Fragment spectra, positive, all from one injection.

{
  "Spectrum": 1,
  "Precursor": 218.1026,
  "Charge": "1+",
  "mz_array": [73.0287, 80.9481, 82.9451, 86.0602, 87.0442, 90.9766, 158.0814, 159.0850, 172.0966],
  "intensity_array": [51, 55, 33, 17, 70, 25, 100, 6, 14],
  "ann": ["C3H5O2+", "", "", "C4H8NO+", "C4H7O2+", "", "C7H12NO3+ loss of C2H4O2", "", "C8H14NO3+ loss of CH2O2"]
}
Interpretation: Likely formula C9H15NO5 ([M+H]+, ion C9H16NO5+). RT 3.9 min.

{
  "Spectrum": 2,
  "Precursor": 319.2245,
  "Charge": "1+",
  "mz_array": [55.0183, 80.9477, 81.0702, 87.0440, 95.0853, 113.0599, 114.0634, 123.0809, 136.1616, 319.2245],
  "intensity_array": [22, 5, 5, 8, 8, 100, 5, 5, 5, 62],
  "ann": ["C3H3O+", "", "C6H9+", "C4H7O2+", "C7H11+", "C6H9O2+", "", "C8H11O+", "", "precursor"]
}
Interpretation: Ion formula probably C20H31O3+. A better scan would help confirm this. RT 4.0 min.
Ranked candidates for C20H32O4 [M+H-H2O]+: CCCCCC(O)CCC1=C(CC=CCCCC(=O)O)C(=O)CC1: 0.10; something else: 0.90

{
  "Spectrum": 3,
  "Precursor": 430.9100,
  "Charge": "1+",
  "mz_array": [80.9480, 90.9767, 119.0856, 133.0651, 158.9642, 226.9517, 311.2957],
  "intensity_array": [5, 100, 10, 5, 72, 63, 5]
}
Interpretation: Reads as inorganic or metal-containing ion. RT 4.1 min.

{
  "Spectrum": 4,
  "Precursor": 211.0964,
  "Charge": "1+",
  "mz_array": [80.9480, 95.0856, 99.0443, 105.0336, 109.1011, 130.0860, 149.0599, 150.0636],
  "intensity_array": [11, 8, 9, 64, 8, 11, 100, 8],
  "ann": ["", "C7H11+", "C5H7O2+", "C7H5O+", "C8H13+", "", "C9H9O2+ loss of C2H6O2", ""]
}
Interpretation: [M+H]+ of C11H14O4; a weak lead is 2-(2-Hydroxyethoxy)ethyl benzoate, O=C(OCCOCCO)c1ccccc1 or something close to it. Likely class: Benzene and substituted derivatives. RT 4.0 min.
Ranked candidates for C11H14O4 [M+H]+: 2-(2-Hydroxyethoxy)ethyl benzoate, O=C(OCCOCCO)c1ccccc1: 0.42; something else: 0.58

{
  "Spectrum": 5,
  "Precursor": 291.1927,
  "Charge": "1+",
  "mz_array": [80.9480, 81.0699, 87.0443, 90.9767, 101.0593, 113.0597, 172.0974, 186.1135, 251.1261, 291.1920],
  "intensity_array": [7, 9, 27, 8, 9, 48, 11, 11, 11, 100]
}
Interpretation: Small ions: 87.0443 C4H7O2+, 81.0699 C6H9+. Candidate ion formulas, none certain: C13H27N2O5+ (71% of fragment height). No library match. RT 3.9 min.

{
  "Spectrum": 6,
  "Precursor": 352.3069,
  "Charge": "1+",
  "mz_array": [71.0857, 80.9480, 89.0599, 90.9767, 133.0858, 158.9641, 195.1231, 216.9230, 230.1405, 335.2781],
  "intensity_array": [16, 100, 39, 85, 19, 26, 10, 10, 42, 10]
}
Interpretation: Likely formula C18H38O5 ([M+NH4]+, ion C18H42NO5+). Much of the strong signal is not assigned to this ion. RT 4.1 min.

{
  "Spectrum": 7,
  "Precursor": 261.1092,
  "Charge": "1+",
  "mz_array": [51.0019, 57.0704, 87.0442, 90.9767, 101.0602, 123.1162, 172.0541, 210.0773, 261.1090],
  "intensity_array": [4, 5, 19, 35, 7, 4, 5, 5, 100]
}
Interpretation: Ion formula probably C13H18NaO4+. A better scan would help confirm this. RT 4.0 min.

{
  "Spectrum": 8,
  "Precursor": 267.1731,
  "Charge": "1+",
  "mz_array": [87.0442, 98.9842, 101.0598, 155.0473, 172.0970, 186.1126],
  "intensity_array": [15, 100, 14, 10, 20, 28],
  "ann": ["", "H4O4P+", "", "C4H12O4P+", "", ""]
}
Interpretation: [M+H]+ of C12H27O4P; best candidate, uncertain: Tributyl phosphate, CCCCOP(=O)(OCCCC)OCCCC. Likely class: Organic phosphoric acids and derivatives. RT 4.1 min.
Ranked candidates for C12H27O4P [M+H]+: Tributyl phosphate, CCCCOP(=O)(OCCCC)OCCCC: 0.65; Triisobutyl phosphate, CC(C)COP(=O)(OCC(C)C)OCC(C)C: 0.04; something else: 0.31

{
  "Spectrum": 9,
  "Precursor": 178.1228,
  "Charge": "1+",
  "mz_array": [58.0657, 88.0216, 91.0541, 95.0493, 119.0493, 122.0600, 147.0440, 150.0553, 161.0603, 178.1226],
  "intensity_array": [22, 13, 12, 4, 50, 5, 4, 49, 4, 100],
  "ann": ["C3H8N+", "", "C7H7+ loss of C4H9NO", "C6H7O+ loss of C5H9N", "C8H7O+ loss of C3H9N", "C7H8NO+ loss of C4H8", "", "", "", "precursor"]
}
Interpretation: Likely formula C11H15NO ([M+H]+, ion C11H16NO+). RT 4.0 min.

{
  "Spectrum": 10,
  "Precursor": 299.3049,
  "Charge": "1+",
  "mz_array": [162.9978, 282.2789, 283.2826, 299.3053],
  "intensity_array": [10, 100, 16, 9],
  "ann": ["", "C18H36NO+ loss of NH3", "", "precursor"]
}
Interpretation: [M+H]+ of C18H38N2O; a weak lead is N-(2-aminoethyl)hexadecanamide, CCCCCCCCCCCCCCCC(=O)NCCN or something close to it. RT 4.0 min.
Ranked candidates for C18H38N2O [M+H]+: N-(2-aminoethyl)hexadecanamide, CCCCCCCCCCCCCCCC(=O)NCCN: 0.58; something else: 0.42

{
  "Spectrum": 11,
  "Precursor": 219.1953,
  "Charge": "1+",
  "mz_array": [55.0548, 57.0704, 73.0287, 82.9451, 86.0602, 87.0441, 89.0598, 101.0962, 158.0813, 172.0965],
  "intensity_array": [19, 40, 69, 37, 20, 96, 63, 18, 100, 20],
  "ann": ["C4H7+", "C4H9+", "C3H5O2+", "", "", "C4H7O2+", "", "C6H13O+", "", ""]
}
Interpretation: The ion is C12H27O3+. Likely class: Organooxygen compounds. A better scan would help confirm this. RT 3.8 min.

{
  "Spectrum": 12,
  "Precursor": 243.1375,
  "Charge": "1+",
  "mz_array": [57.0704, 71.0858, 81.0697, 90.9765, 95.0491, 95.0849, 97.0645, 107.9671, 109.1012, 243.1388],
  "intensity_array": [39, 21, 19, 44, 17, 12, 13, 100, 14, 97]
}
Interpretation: The ion is C14H20NaO2+. Another ion of the same compound would help confirm this. RT 4.0 min.

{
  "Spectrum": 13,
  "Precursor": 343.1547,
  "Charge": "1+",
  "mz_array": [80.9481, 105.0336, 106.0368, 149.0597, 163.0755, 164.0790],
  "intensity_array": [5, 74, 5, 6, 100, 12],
  "ann": ["", "C7H5O+", "", "C9H9O2+", "C10H11O2+", ""]
}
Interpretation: [M+H]+ of C20H22O5; best candidate, uncertain: Di(propylene glycol) dibenzoate, CC(COCC(C)OC(=O)c1ccccc1)OC(=O)c1ccccc1. Likely class: Benzene and substituted derivatives. RT 4.0 min.
Ranked candidates for C20H22O5 [M+H]+: Di(propylene glycol) dibenzoate, CC(COCC(C)OC(=O)c1ccccc1)OC(=O)c1ccccc1: 0.60; 2-(2-benzoyloxypropoxy)propyl benzoate, CC(COC(=O)c1ccccc1)OCC(C)OC(=O)c1ccccc1: 0.11; 3-(3-benzoyloxypropoxy)propyl benzoate, O=C(OCCCOCCCOC(=O)c1ccccc1)c1ccccc1: 0.10; 2-(1-benzoyloxypropan-2-yloxy)propyl benzoate, CC(COC(=O)c1ccccc1)OC(C)COC(=O)c1ccccc1: 0.09; something else: 0.10

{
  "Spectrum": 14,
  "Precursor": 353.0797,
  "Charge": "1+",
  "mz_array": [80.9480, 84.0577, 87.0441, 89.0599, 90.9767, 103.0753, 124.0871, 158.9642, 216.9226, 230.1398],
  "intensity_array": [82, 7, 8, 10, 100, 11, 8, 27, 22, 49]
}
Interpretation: Ion formula probably C18H18KO5+. Another ion of the same compound would help confirm this. Much of the strong signal is not assigned to this ion. RT 4.0 min.

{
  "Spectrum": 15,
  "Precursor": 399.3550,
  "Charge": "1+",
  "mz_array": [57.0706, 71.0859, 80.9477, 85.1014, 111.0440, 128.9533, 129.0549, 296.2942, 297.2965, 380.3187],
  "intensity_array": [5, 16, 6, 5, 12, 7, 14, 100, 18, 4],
  "ann": ["C4H9+", "C5H11+", "", "C6H13+", "C6H7O2+", "", "C6H9O3+", "C19H38NO+", "", ""]
}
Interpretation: [M+H]+ of C23H46N2O3; probably pendecamaine, CCCCCCCCCCCCCCCC(=O)NCCC[N+](C)(C)CC(=O)[O-] or a near isomer. Likely class: Carboxylic acids and derivatives. RT 4.0 min.
Ranked candidates for C23H46N2O3 [M+H]+: pendecamaine, CCCCCCCCCCCCCCCC(=O)NCCC[N+](C)(C)CC(=O)[O-]: 0.81; something else: 0.19

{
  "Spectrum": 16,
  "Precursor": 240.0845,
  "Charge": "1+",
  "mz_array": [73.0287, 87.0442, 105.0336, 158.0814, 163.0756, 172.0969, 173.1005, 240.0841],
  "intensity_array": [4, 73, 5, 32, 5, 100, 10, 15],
  "ann": ["C3H5O2+", "C4H7O2+", "C7H5O+", "C7H12NO3+ loss of C2H3NaO2", "", "C8H14NO3+ loss of CHNaO2", "", "precursor"]
}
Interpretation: Likely formula C9H15NO5 ([M+Na]+, ion C9H15NNaO5+). Another ion of the same compound would help confirm this. RT 4.1 min.

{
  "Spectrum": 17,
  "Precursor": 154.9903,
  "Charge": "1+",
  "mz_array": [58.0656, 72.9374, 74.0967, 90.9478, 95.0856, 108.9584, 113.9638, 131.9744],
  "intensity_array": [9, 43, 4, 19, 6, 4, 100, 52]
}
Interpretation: Reads as inorganic or metal-containing ion. RT 4.0 min.

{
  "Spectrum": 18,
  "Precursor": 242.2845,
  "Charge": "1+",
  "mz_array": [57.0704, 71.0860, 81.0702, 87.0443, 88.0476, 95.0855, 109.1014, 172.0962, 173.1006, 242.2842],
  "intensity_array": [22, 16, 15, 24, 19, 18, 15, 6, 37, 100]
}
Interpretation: The ion is C16H36N+. RT 4.2 min.

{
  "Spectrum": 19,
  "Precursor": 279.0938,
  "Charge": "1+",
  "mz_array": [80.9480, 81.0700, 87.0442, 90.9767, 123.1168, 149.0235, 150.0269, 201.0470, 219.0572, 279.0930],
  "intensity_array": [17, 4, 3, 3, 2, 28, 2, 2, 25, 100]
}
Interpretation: The ion is C18H16OP+. RT 4.1 min.

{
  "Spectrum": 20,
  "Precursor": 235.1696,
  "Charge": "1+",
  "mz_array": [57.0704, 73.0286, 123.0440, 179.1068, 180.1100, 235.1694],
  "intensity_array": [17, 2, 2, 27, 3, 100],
  "ann": ["C4H9+", "C3H5O2+", "C7H7O2+", "C11H15O2+ loss of C4H8", "", "precursor"]
}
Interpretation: [M+H]+ of C15H22O2, probably 3,5-Ditert-butyl-4-hydroxybenzaldehyde, CC(C)(C)c1cc(C=O)cc(C(C)(C)C)c1O. RT 4.1 min.
Ranked candidates for C15H22O2 [M+H]+: 3,5-Ditert-butyl-4-hydroxybenzaldehyde, CC(C)(C)c1cc(C=O)cc(C(C)(C)C)c1O: 0.88; 3,5-Di-tert-butylsalicylaldehyde, CC(C)(C)c1cc(C=O)c(O)c(C(C)(C)C)c1: 0.06; something else: 0.06

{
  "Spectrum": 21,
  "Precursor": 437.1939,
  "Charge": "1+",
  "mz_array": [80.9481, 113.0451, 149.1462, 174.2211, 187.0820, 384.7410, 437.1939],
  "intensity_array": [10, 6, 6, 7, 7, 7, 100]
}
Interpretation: Ion formula probably C24H30NaO6+. A better scan would help confirm this. RT 3.9 min.

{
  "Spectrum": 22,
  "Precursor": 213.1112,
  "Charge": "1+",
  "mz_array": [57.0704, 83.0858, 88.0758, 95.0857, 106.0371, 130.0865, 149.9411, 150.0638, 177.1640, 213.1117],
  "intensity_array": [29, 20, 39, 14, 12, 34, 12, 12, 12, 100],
  "ann": ["C4H9+", "C6H11+", "", "C7H11+", "", "", "", "", "", "precursor"]
}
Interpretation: Ion formula probably C11H17O4+. The call may need more than this one scan. RT 4.0 min.

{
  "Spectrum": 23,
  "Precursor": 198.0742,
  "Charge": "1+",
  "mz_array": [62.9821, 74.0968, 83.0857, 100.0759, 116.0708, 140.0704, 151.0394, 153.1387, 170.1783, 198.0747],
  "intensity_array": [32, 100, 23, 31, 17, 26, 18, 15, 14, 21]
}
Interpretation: Ion formula probably C9H12NO4+. The call may need more than this one scan. RT 4.1 min.

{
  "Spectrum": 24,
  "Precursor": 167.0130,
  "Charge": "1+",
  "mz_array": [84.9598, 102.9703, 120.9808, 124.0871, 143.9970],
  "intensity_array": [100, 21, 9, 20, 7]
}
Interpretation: Reads as inorganic or metal-containing ion. RT 4.1 min.

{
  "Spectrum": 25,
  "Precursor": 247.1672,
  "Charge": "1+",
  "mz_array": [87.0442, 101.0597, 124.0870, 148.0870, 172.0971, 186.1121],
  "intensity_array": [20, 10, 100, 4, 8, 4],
  "ann": ["", "", "C6H10N3+", "C8H10N3+ loss of C4H9N3", "", ""]
}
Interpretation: Ion formula probably C12H19N6+. Another ion of the same compound would help confirm this. RT 3.9 min.

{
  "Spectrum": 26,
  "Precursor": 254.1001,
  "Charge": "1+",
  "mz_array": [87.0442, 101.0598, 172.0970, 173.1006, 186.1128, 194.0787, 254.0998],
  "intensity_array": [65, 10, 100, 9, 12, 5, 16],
  "ann": ["C4H7O2+", "C5H9O2+", "C8H14NO3+ loss of C2H3NaO2", "", "C9H16NO3+ loss of CHNaO2", "C8H13NNaO3+ loss of C2H4O2", "precursor"]
}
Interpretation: [M+Na]+ of C10H17NO5; best candidate, uncertain: 2-[acetyl(2-acetyloxyethyl)amino]ethyl acetate, CC(=O)OCCN(CCOC(C)=O)C(C)=O. Likely class: Carboxylic acids and derivatives. RT 4.2 min.
Ranked candidates for C10H17NO5 [M+Na]+: 2-[acetyl(2-acetyloxyethyl)amino]ethyl acetate, CC(=O)OCCN(CCOC(C)=O)C(C)=O: 0.65; something else: 0.35

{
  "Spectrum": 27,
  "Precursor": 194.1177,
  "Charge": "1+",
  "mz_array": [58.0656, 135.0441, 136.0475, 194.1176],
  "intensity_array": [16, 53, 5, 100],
  "ann": ["C3H8N+", "C8H7O2+ loss of C3H9N", "", "precursor"]
}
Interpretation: [M]+ of C11H16NO2; a weak lead is (4-carboxyphenyl)methyl-trimethylazanium, C[N+](C)(C)Cc1ccc(C(=O)O)cc1 or something close to it. RT 4.0 min.
Ranked candidates for C11H16NO2 [M]+: (4-carboxyphenyl)methyl-trimethylazanium, C[N+](C)(C)Cc1ccc(C(=O)O)cc1: 0.40; (3-carboxyphenyl)methyl-trimethylazanium, C[N+](C)(C)Cc1cccc(C(=O)O)c1: 0.06; something else: 0.54

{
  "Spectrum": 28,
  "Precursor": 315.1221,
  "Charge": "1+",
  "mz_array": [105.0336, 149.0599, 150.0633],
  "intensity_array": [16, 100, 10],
  "ann": ["C7H5O+ benzoyl", "C9H9O2+", ""]
}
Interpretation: [M+H]+ of C18H18O5, probably Diethylene glycol dibenzoate, O=C(OCCOCCOC(=O)c1ccccc1)c1ccccc1. RT 4.0 min.
Ranked candidates for C18H18O5 [M+H]+: Diethylene glycol dibenzoate, O=C(OCCOCCOC(=O)c1ccccc1)c1ccccc1: 0.84; something else: 0.16

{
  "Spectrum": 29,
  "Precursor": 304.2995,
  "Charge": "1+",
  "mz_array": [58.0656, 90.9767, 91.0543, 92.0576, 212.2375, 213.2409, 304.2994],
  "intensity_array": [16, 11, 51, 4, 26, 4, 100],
  "ann": ["C3H8N+", "", "C7H7+", "", "C14H30N+ loss of C7H8", "", "precursor"]
}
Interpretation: [M]+ of C21H38N; a weak lead is Benzododecinium, CCCCCCCCCCCC[N+](C)(C)Cc1ccccc1 or something close to it. Likely class: Benzene and substituted derivatives. RT 4.0 min.
Ranked candidates for C21H38N [M]+: Benzododecinium, CCCCCCCCCCCC[N+](C)(C)Cc1ccccc1: 0.54; something else: 0.46

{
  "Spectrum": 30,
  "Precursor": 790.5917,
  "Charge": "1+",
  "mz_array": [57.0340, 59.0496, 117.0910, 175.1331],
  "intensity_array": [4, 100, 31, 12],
  "ann": ["C3H5O+", "C3H7O+", "C6H13O2+", "C9H19O3+"]
}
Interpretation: [M+NH4]+ of C39H80O14, probably CC(O)COC(C)COC(C)COC(C)COC(C)COC(C)COC(C)COC(C)COC(C)COC(C)COC(C)COC(C)COC(C)CO. Likely class: Organooxygen compounds. RT 4.1 min.
Ranked candidates for C39H80O14 [M+NH4]+: CC(O)COC(C)COC(C)COC(C)COC(C)COC(C)COC(C)COC(C)COC(C)COC(C)COC(C)COC(C)COC(C)CO: 0.75; something else: 0.25

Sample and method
Mass spectrometer: Q Exactive
Study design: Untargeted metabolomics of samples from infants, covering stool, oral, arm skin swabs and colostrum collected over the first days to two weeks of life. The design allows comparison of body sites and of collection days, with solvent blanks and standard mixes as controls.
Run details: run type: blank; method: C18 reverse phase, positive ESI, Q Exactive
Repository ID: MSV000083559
